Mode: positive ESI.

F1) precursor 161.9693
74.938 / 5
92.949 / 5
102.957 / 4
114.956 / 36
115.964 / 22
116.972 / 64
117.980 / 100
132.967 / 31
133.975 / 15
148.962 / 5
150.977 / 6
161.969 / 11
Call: Reads as inorganic or metal-containing ion. Retention 0.4 min.

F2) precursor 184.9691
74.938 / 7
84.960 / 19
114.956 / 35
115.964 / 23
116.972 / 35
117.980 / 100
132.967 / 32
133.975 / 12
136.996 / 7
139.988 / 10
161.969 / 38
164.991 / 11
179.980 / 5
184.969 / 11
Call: Reads as inorganic or metal-containing ion. Retention 0.5 min.

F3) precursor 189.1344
58.066 / 6 (C3H8N+)
60.056 / 66
60.081 / 6 (C3H10N+)
70.066 / 80 (C4H8N+)
72.081 / 9 (C4H10N+)
84.081 / 11 (C5H10N+)
85.029 / 6 (C4H5O2+)
96.881 / 8
130.086 / 96 (C6H12NO2+ (CH5N3 lost))
172.108 / 24 (C7H14N3O2+ (NH3 lost))
189.134 / 100 (precursor)
Call: Likely Arginine methyl ester, COC(=O)C(N)CCCN=C(N)N or a close isomer (C7H16N4O2, [M+H]+). Retention 0.6 min.

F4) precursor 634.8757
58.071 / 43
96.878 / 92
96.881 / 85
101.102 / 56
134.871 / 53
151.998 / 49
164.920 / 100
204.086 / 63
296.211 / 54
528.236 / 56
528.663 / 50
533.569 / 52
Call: Reads as inorganic or metal-containing ion. A better scan would help confirm this. Retention 0.6 min.

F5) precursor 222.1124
58.066 / 16 (C3H8N+)
88.076 / 16 (C4H10NO+)
102.055 / 12 (C4H8NO2+)
119.049 / 15 (C8H7O+)
126.055 / 20 (C6H8NO2+ (C6H8O lost))
132.066 / 12 (C5H10NO3+ (C7H6 lost))
138.055 / 12 (C7H8NO2+ (C5H8O lost))
164.070 / 26 (C9H10NO2+ (C3H6O lost))
172.097 / 13 (C8H14NO3+ (C4H2 lost))
178.122 / 20 (C11H16NO+ (CO2 lost))
190.107 / 26
204.086 / 14
204.123 / 11
222.112 / 100 (precursor)
Call: Composition C12H16NO3+; not identified further. Retention 0.8 min.
Structure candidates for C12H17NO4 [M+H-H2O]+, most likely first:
  CC(CO)NC(Cc1ccc(O)cc1)C(=O)O, p=29%
  none of these, p=71%

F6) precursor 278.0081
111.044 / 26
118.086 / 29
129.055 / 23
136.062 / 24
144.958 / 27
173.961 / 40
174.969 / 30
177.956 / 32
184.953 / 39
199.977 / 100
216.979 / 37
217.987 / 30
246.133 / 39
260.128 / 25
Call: Reads as inorganic or metal-containing ion. Retention 1.3 min.

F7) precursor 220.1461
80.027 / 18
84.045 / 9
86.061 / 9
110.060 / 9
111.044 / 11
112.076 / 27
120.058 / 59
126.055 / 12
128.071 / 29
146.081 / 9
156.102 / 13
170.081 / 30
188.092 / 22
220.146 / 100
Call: Tentative composition C11H23ClNO+. The call may need more than this one scan. Retention 1.4 min.

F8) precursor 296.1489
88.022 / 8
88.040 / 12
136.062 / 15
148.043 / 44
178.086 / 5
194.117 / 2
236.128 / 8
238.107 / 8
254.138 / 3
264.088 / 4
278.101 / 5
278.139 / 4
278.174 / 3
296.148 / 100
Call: Tentative composition C15H22NO5+. Retention 1.4 min.

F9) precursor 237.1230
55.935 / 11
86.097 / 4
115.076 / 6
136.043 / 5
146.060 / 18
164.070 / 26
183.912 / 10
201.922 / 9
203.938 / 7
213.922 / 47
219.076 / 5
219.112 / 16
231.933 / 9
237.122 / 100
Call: Tentative composition C12H17N2O3+. Retention 1.4 min.

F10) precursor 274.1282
86.097 / 4 (C5H12N+)
109.065 / 4 (C7H9O+)
151.075 / 4 (C9H11O2+)
152.071 / 5 (C8H10NO2+)
164.070 / 3 (C9H10NO2+)
179.070 / 5 (C10H11O3+ (C2H9NO3 lost))
182.081 / 5 (C9H12NO3+ (C3H8O3 lost))
196.097 / 3 (C10H14NO3+ (C2H6O3 lost))
197.081 / 4 (C10H13O4+ (C2H7NO2 lost))
200.092 / 7 (C9H14NO4+ (C3H6O2 lost))
228.123 / 11 (C11H18NO4+ (CH2O2 lost))
238.107 / 7 (C12H16NO4+ (2 H2O lost))
256.118 / 3 (C12H18NO5+ (H2O lost))
274.128 / 100 (precursor)
Call: Ion C12H20NO6+, likely [M+H]+ of C12H19NO6; structure open. Retention 1.5 min.

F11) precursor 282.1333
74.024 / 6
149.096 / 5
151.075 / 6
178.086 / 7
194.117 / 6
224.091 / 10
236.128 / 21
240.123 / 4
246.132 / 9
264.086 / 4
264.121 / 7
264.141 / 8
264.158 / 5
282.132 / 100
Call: Precursor loses C2H2O to 240.123, CH2O2 to 236.128. By mass alone: 149.096 C10H13O+, 74.024 C2H4NO2+. Retention 1.7 min.

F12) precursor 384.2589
86.097 / 59 (C5H12N+)
89.060 / 17 (C4H9O2+)
133.086 / 14 (C6H13O3+)
146.117 / 100 (C7H16NO2+)
239.149 / 31 (C10H23O6+)
366.117 / 7
Call: Tentative composition C17H38NO8+. Retention 1.9 min.

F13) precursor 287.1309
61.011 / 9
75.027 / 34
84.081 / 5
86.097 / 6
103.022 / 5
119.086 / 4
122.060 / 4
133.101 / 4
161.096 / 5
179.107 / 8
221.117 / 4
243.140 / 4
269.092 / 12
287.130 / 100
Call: By mass alone: 133.101 C10H13+, 119.086 C9H11+, 86.097 C5H12N+, 84.081 C5H10N+. Possible markers: 86.097 (leucine or isoleucine immonium). Retention 2.1 min.

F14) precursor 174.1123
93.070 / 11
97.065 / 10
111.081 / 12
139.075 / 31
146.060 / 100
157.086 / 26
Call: Ion C8H16NO3+, likely [M+NH4]+ of C8H12O3; structure open. Retention 2.4 min.

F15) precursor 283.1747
89.060 / 100 (C4H9O2+ (piece *CCOCCO))
133.086 / 46 (C6H13O3+ (piece *CCOCCOCCO))
177.112 / 10 (C8H17O4+ (piece *CCOCCOCCOCCO))
191.106 / 5
194.117 / 4
205.086 / 4
223.107 / 5
237.123 / 4
238.107 / 5
251.102 / 4
265.117 / 11
265.154 / 6
266.102 / 6
283.176 / 31 (precursor)
Call: [M+H]+ of C12H26O7, probably Hexaethylene glycol, OCCOCCOCCOCCOCCOCCO. A better scan would help confirm this. Retention 2.4 min.
Structure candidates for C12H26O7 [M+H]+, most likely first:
  Hexaethylene glycol, OCCOCCOCCOCCOCCOCCO, p=82%
  none of these, p=18%

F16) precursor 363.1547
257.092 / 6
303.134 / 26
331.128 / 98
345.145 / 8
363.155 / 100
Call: Ion C18H23N2O6+, likely [M+H]+ of C18H22N2O6; structure open. Retention 2.6 min.

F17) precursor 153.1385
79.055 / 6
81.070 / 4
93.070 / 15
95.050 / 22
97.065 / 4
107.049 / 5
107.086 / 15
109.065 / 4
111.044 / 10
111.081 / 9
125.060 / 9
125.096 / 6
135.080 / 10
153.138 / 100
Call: Tentative composition C9H17N2+. Retention 2.8 min.

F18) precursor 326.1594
85.065 / 6 (C5H9O+)
88.040 / 20 (C3H6NO2+)
175.112 / 12 (C12H15O+)
179.106 / 6 (C11H15O2+)
203.107 / 16 (C13H15O2+)
206.118 / 6 (C12H16NO2+)
207.102 / 6 (C12H15O3+)
234.112 / 7 (C13H16NO3+ (C3H8O3 lost))
266.138 / 18 (C14H20NO4+ (C2H4O2 lost))
280.153 / 6
294.097 / 7
308.112 / 11
308.148 / 13
326.160 / 100 (precursor)
Call: Ion C16H24NO6+, likely [M+H]+ of C16H23NO6; structure open. Retention 2.8 min.

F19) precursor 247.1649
74.061 / 52 (C3H8NO+)
86.097 / 48 (C5H12N+)
115.039 / 20 (C5H7O3+)
120.081 / 24 (C8H10N+)
146.117 / 100 (C7H16NO2+)
148.989 / 18
159.080 / 16
173.096 / 18
187.075 / 18
187.144 / 22 (C9H19N2O2+ (C2H4O2 lost))
201.091 / 17
215.081 / 17
229.133 / 48
247.165 / 21 (precursor)
Call: Tentative composition C11H23N2O4+. This ion alone may not settle the call. Retention 2.9 min.

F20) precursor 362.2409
60.056 / 1
70.066 / 1 (C4H8N+)
72.081 / 1 (C4H10N+)
86.097 / 1 (C5H12N+)
99.044 / 1 (C5H7O2+)
130.086 / 1 (C6H12NO2+)
181.065 / 1 (C13H9O+)
316.119 / 1
327.106 / 1
330.133 / 1
344.113 / 1
344.150 / 1
344.186 / 1
362.241 / 100 (precursor)
Call: [M+Na]+ of C18H33N3O3, probably O=C1CCCCCNC(=O)CCCCCNC(=O)CCCCCN1. This ion alone may not settle the call. Retention 2.9 min.

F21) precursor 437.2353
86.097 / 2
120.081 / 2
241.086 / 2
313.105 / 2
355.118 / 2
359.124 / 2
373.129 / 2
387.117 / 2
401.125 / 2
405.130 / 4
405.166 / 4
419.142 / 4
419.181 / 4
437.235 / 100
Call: By mass alone: 120.081 C8H10N+, 86.097 C5H12N+. Possible markers: 120.081 (phenylalanine immonium), 86.097 (leucine or isoleucine immonium). Retention 3.1 min.

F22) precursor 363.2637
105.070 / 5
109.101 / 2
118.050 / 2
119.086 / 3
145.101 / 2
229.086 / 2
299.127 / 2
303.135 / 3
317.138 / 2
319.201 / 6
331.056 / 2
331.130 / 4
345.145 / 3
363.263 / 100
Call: By mass alone: 145.101 C11H13+, 119.086 C9H11+, 118.050 C4H8NO3+, 109.101 C8H13+, 105.070 C8H9+. Retention 3.2 min.

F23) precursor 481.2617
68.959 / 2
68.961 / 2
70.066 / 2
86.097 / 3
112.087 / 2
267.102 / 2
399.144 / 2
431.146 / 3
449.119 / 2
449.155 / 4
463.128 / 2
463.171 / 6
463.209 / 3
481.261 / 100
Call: By mass alone: 112.087 C5H10N3+, 86.097 C5H12N+. Possible markers: 86.097 (leucine or isoleucine immonium). Retention 3.3 min.

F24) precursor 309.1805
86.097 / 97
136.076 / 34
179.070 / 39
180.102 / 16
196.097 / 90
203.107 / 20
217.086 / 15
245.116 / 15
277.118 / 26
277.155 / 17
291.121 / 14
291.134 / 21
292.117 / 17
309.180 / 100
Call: Precursor loses CH4O to 277.155. By mass alone: 136.076 C8H10NO+, 86.097 C5H12N+. Possible markers: 136.076 (tyrosine immonium), 86.097 (leucine or isoleucine immonium). Candidate ion formulas, none certain: C16H25N2O4+ 0.42. Retention 3.4 min.

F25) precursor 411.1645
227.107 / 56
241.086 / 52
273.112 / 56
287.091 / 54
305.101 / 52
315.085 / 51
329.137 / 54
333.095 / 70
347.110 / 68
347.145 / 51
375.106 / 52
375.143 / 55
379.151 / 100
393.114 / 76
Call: Tentative composition C20H27O9+. The call may need more than this one scan. Retention 3.6 min.

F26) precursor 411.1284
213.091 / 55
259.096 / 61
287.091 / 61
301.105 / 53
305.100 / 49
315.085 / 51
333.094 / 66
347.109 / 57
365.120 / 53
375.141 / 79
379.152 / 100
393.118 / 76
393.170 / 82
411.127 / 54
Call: Tentative composition C19H23O10+. A better scan would help confirm this. Retention 3.6 min.

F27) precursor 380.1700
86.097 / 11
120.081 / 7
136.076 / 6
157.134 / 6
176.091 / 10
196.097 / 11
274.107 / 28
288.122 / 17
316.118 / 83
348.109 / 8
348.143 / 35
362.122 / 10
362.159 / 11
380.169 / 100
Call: Ion C19H26NO7+, likely [M+H]+ of C19H25NO7; structure open. Retention 3.6 min.

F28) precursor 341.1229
88.040 / 89
161.096 / 50 (C11H13O+)
175.075 / 39 (C11H11O2+)
189.091 / 43 (C12H13O2+)
191.106 / 41 (C12H15O2+)
203.070 / 45 (C12H11O3+)
217.086 / 57 (C13H13O3+)
231.102 / 39 (C14H15O3+)
235.097 / 46 (C13H15O4+)
263.091 / 56
277.107 / 47 (C15H17O5+ (CH2O2 + H2O lost))
281.158 / 100
295.117 / 42
323.110 / 42
Call: Ion C16H21O8+, likely [M+H]+ of C16H20O8; structure open. Retention 3.8 min.

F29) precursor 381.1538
215.106 / 50 (C14H15O2+)
229.086 / 52 (C14H13O3+)
257.081 / 47
257.117 / 53 (C16H17O3+)
275.091 / 50
285.112 / 51
299.128 / 54 (C18H19O4+ (CH6O4 lost))
303.085 / 49
303.120 / 50
317.136 / 66
345.132 / 55
349.141 / 100
363.104 / 53
363.144 / 78 (C19H23O7+ (H2O lost))
Call: Ion C19H25O8+, likely [M+H]+ of C19H24O8; structure open. A better scan would help confirm this. Retention 3.8 min.

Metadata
Source given for the study: environmental samples
Preparation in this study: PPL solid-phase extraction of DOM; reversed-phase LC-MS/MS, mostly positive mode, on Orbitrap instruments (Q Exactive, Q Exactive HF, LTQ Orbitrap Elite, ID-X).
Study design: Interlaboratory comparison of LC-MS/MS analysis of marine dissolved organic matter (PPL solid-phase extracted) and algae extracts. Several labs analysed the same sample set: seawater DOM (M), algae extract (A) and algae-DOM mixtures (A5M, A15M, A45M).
Extract: PPL solid-phase extraction
Material: algae extract 15% in marine DOM
Method: laboratory 9
Project: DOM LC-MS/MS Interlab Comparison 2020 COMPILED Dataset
